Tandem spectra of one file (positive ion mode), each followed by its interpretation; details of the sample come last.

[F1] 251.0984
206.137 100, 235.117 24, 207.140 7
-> The ion is C10H16N2NaO4+. Another ion of the same compound would help confirm this. Much of the strong signal is not assigned to this ion. It comes off at 95 s.

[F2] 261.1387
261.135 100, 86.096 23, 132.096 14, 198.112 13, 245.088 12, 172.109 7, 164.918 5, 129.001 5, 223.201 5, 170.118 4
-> Neutral losses: C5H7NO3 to 132.096. Fragments with one fitting formula: 86.096 C5H12N+. Commonly read as 86.096 (leucine or isoleucine immonium), though other structures fit. Ranked ion formulas (unconfirmed): C10H21N4O2S+ (score 0.09, explains 69%). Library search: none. It comes off at 102 s.

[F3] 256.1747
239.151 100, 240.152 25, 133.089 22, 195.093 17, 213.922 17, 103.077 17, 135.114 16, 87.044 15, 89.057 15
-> Tentative composition C10H26NO6+. Another ion of the same compound would help confirm this. Confidence 0.73. It comes off at 106 s.
Annotated peaks: m/z 87.044 C4H7O2+; m/z 239.151 C10H23O6+ (NH3 lost)

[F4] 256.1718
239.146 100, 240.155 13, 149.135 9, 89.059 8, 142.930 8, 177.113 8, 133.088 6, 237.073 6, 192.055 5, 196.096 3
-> Neutral losses: NH3 to 239.146. Ranked ion formulas (unconfirmed): C14H26NOS+ (score 0.25, explains 47%). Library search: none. It comes off at 108 s.

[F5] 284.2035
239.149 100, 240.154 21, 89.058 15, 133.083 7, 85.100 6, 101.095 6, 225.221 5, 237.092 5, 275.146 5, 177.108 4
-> C12H30NO6+; most likely C12H26O6 as [M+NH4]+. No structure assigned. Likely class: Organooxygen compounds. This scan alone may not settle the call. Confidence 0.84. It comes off at 109 s.
Annotated peaks: m/z 85.100 C6H13+; m/z 89.058 C4H9O2+; m/z 101.095 C6H13O+; m/z 239.149 C10H23O6+ (C2H7N lost)
Structure candidates for C12H26O6 [M+NH4]+, most likely first: 0.44 3,6,9,12,15-Pentaoxaheptadecan-1-ol, CCOCCOCCOCCOCCOCCO; 0.56 other

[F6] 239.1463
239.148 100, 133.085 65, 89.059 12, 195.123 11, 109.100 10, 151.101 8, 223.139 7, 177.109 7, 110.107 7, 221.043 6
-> Likely pentaethylene glycol, OCCOCCOCCOCCOCCO (C10H22O6, [M+H]+). Likely class: Organooxygen compounds. This scan alone may not settle the call. Confidence 0.81. It comes off at 110 s.
Annotated peaks: m/z 89.059 C4H9O2+ (piece *CCOCCO); m/z 109.100 C8H13+; m/z 133.085 C6H13O3+ (piece *CCOCCOCCO); m/z 195.123 C8H19O5+ (C2H4O lost); m/z 239.148 precursor
Structure candidates for C10H22O6 [M+H]+, most likely first: 0.81 pentaethylene glycol, OCCOCCOCCOCCOCCO; 0.19 other

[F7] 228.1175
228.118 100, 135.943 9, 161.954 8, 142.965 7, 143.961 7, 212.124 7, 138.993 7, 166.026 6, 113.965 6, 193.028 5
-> The ion is C9H19NNaO4+. Another ion of the same compound would help confirm this. It comes off at 111 s.

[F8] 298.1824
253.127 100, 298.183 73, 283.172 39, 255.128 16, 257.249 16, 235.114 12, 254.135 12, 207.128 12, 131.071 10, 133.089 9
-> Neutral losses: C2H7N to 253.127. Ranked ion formulas (unconfirmed): C16H28NO2S+ (score 0.62, explains 69%). The first would be C16H27NO2S as [M+H]+. Assuming C16H28NO2S+: peaks explained: 253.127 C14H21O2S+, 235.114 C14H19OS+. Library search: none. It comes off at 112 s.

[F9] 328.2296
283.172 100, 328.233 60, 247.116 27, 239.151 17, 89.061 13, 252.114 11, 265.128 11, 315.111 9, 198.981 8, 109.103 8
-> Neutral losses: C2H7N to 283.172. Fragments with one fitting formula: 89.061 C4H9O2+. Ranked ion formulas (unconfirmed): C21H30NO2+ (score 0.10, explains 30%). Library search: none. It comes off at 113 s.

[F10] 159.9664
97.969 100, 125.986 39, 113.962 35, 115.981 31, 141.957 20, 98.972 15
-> Likely inorganic or metal-containing ion. Confidence 0.80. It comes off at 115 s.

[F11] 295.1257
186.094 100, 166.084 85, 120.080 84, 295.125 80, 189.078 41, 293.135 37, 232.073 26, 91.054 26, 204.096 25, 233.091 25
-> Tentative composition C14H19N2O5+. Confidence 0.57. It comes off at 118 s.
Annotated peaks: m/z 91.054 C7H7+; m/z 120.080 C8H10N+; m/z 166.084 C9H12NO2+; m/z 233.091 C12H13N2O3+ (C2H6O2 lost); m/z 295.125 precursor

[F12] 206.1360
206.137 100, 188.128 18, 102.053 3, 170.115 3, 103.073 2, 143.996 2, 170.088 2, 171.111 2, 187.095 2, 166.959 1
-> C9H20NO4+; most likely C9H19NO4 as [M+H]+. No structure assigned. This scan alone may not settle the call. Confidence 0.80. It comes off at 120 s.
Annotated peaks: m/z 102.053 C4H8NO2+; m/z 188.128 C9H18NO3+ (H2O lost); m/z 206.137 precursor
Structure candidates for C9H19NO4 [M+H]+, most likely first: 0.29 Dexpanthenol, CC(C)(CO)C(O)C(=O)NCCCO; 0.10 CC(NCCCCCC(=O)O)C(O)O; 0.61 other

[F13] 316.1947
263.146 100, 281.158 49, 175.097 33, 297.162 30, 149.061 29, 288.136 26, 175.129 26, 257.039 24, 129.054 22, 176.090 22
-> Neutral losses: H2O + NH3 to 281.158. Ranked ion formulas (unconfirmed): C16H30NO3S+ (score 0.16, explains 45%). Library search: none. It comes off at 121 s.

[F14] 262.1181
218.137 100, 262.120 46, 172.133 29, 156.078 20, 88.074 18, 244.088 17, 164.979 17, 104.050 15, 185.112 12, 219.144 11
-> Tentative composition C13H16N3O3+. This scan alone may not settle the call. Much of the strong signal is not assigned to this ion. It comes off at 122 s.

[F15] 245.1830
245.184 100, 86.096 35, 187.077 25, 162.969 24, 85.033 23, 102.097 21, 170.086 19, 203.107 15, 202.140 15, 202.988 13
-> The ion is C12H25N2O3+. This scan alone may not settle the call. It comes off at 123 s.

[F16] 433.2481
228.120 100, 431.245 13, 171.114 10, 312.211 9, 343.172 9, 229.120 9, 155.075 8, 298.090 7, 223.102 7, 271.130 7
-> Tentative composition C18H38N2NaO8+. Another ion of the same compound would help confirm this. Confidence 0.54. It comes off at 128 s.
Annotated peaks: m/z 312.211 C15H31NNaO4+; m/z 343.172 C15H28NaO7+ (C3H10N2O lost)

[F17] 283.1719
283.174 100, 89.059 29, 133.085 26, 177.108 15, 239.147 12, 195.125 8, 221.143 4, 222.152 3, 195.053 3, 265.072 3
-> Tentatively Hexaethylene glycol, OCCOCCOCCOCCOCCOCCO or a related isomer (C12H26O7, [M+H]+). Likely class: Organooxygen compounds. This scan alone may not settle the call. Confidence 0.52. It comes off at 129 s.
Annotated peaks: m/z 89.059 C4H9O2+; m/z 133.085 C6H13O3+; m/z 239.147 C10H23O6+ (C2H4O lost); m/z 283.174 precursor
Structure candidates for C12H26O7 [M+H]+, most likely first: 0.27 Hexaethylene glycol, OCCOCCOCCOCCOCCOCCO; 0.73 other

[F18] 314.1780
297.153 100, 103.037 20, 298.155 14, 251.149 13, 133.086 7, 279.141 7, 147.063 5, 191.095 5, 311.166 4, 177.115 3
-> The ion is C19H24NO3+. This scan alone may not settle the call. It comes off at 130 s.

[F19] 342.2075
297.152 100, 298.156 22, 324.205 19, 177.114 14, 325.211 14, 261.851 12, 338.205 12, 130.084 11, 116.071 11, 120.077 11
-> Neutral losses: C2H7N to 297.152. Fragments with one fitting formula: 116.071 C5H10NO2+. Ranked ion formulas (unconfirmed): C21H28NO3+ (score 0.26, explains 51%). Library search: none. It comes off at 130 s.

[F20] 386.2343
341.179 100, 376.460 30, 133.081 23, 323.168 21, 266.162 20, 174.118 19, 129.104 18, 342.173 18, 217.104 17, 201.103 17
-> Neutral losses: C2H7N to 341.179. Fragments with one fitting formula: 129.104 C6H13N2O+. No formula scored well. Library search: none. It comes off at 134 s.

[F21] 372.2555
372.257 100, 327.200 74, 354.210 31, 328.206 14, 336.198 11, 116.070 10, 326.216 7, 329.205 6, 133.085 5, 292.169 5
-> Neutral losses: C2H7N to 327.200. Fragments with one fitting formula: 116.070 C5H10NO2+. No formula scored well. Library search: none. It comes off at 134 s.

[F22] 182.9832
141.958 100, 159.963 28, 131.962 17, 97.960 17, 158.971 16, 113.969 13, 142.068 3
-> Likely inorganic or metal-containing ion. This scan alone may not settle the call. Confidence 0.63. It comes off at 135 s.

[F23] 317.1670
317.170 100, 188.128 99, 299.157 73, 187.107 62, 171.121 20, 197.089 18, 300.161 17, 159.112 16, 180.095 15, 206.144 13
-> Tentative composition C14H25N2O6+. This scan alone may not settle the call. Confidence 0.70. It comes off at 136 s.
Annotated peaks: m/z 159.112 C7H15N2O2+; m/z 187.107 C8H15N2O3+; m/z 188.128 C9H18NO3+; m/z 299.157 C14H23N2O5+ (H2O lost); m/z 317.170 precursor

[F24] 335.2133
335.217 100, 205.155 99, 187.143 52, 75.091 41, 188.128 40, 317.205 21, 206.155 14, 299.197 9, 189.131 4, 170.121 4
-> C15H31N2O6+; most likely C15H30N2O6 as [M+H]+. No structure assigned. Confidence 0.77. It comes off at 140 s.
Annotated peaks: m/z 75.091 C3H11N2+; m/z 187.143 C9H19N2O2+; m/z 188.128 C9H18NO3+; m/z 205.155 C9H21N2O3+; m/z 299.197 C15H27N2O4+ (2 H2O lost); m/z 317.205 C15H29N2O5+ (H2O lost); m/z 335.217 precursor
Structure candidates for C15H30N2O6 [M+H]+, most likely first: 0.34 CC(C)(CO)C(O)C(=O)NCCCNC(=O)C(O)C(C)(C)CO; 0.10 CC(C)(CO)CC(=O)NCC(O)CNC(=O)C(O)C(C)(C)CO; 0.56 other

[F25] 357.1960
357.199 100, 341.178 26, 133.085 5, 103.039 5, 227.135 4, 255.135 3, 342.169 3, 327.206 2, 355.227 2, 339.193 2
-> Tentative composition C15H30N2NaO6+. Another ion of the same compound would help confirm this. Confidence 0.74. It comes off at 140 s.
Annotated peaks: m/z 103.039 C4H7O3+; m/z 133.085 C6H13O3+; m/z 227.135 C9H20N2NaO3+; m/z 255.135 C12H19N2O4+; m/z 357.199 precursor

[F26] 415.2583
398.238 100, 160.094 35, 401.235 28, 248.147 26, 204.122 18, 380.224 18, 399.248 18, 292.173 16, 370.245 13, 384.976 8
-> Neutral losses: H2O + NH3 to 380.224. No formula scored well. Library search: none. It comes off at 142 s.

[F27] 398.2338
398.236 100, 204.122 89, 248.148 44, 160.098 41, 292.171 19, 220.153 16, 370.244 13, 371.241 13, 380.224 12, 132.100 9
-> C17H36NO9+; most likely C17H35NO9 as [M+H]+. No structure assigned. This scan alone may not settle the call. Confidence 0.82. It comes off at 143 s.
Annotated peaks: m/z 160.098 C7H14NO3+; m/z 204.122 C9H18NO4+; m/z 220.153 C10H22NO4+; m/z 248.148 C11H22NO5+; m/z 370.244 C16H36NO8+ (CO lost); m/z 380.224 C17H34NO8+ (H2O lost); m/z 398.236 precursor
Structure candidates for C17H35NO9 [M+H]+, most likely first: 0.10 O=CN(CCOCCOCCOCCO)CCOCCOCCOCCO (in silico); 0.90 other

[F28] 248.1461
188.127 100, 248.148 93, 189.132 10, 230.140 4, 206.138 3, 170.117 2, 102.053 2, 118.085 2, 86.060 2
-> C11H22NO5+; most likely C11H21NO5 as [M+H]+. No structure assigned. Confidence 0.83. It comes off at 144 s.
Annotated peaks: m/z 188.127 C9H18NO3+ (C2H4O2 lost); m/z 248.148 precursor

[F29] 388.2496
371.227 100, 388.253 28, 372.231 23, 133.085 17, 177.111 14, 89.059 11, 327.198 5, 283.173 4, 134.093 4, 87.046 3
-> Tentative composition C16H38NO9+. Another ion of the same compound would help confirm this. Confidence 0.80. It comes off at 144 s.
Annotated peaks: m/z 89.059 C4H9O2+; m/z 133.085 C6H13O3+; m/z 177.111 C8H17O4+; m/z 283.173 C12H27O7+; m/z 327.198 C14H31O8+ (C2H7NO lost); m/z 371.227 C16H35O9+ (NH3 lost); m/z 388.253 precursor

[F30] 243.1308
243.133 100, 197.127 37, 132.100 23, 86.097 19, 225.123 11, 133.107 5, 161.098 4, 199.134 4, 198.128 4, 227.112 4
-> C11H19N2O4+; most likely C11H18N2O4 as [M+H]+. No structure assigned. This scan alone may not settle the call. Confidence 0.88. It comes off at 145 s.
Annotated peaks: m/z 86.097 C5H12N+; m/z 197.127 C10H17N2O2+ (CH2O2 lost); m/z 225.123 C11H17N2O3+ (H2O lost); m/z 243.133 precursor
Structure candidates for C11H18N2O4 [M+H]+, most likely first: 0.29 Pyroglutamylleucine, CC(C)CC(NC(=O)C1CCC(=O)N1)C(=O)O; 0.12 PyroglutamylIsoleucine, CCC(C)C(NC(=O)C1CCC(=O)N1)C(=O)O; 0.06 2-[(5-oxopyrrolidine-2-carbonyl)amino]hexanoic acid, CCCCC(NC(=O)C1CCC(=O)N1)C(=O)O; 0.53 other

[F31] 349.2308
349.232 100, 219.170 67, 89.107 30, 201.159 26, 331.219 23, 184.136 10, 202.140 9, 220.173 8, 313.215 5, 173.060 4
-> Neutral losses: H2O to 331.219. Fragments with one fitting formula: 89.107 C4H13N2+. Ranked ion formulas (unconfirmed): C16H33N2O6+ (score 0.23, explains 69%). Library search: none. It comes off at 146 s.

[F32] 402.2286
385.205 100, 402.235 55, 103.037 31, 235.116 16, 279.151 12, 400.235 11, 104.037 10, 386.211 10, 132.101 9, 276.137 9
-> Neutral losses: NH3 to 385.205. No formula scored well. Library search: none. It comes off at 146 s.

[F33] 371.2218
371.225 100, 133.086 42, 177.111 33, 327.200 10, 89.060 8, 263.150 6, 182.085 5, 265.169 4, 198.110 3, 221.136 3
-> Likely Octaethylene glycol, OCCOCCOCCOCCOCCOCCOCCOCCO (C16H34O9, [M+H]+). Likely class: Organooxygen compounds. Confidence 0.82. It comes off at 147 s.
Annotated peaks: m/z 89.060 C4H9O2+ (piece *CCOCCO); m/z 133.086 C6H13O3+ (piece *CCOCCOCCO); m/z 177.111 C8H17O4+ (piece *CCOCCOCCOCCO); m/z 221.136 C10H21O5+ (piece *CCOCCOCCOCCOCCO); m/z 327.200 C14H31O8+ (C2H4O lost); m/z 371.225 precursor
Structure candidates for C16H34O9 [M+H]+, most likely first: 0.82 Octaethylene glycol, OCCOCCOCCOCCOCCOCCOCCOCCO; 0.18 other

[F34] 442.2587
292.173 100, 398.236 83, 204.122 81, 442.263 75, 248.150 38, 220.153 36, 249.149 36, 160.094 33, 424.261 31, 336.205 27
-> No formula scored well. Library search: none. It comes off at 148 s.

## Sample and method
Organism: Homo sapiens
Mass spectrometer: maXis
Preparation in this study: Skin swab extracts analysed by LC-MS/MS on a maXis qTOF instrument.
Material: skin swab extract
Dataset: skin swabs
Keywords: skin swabs, lesions
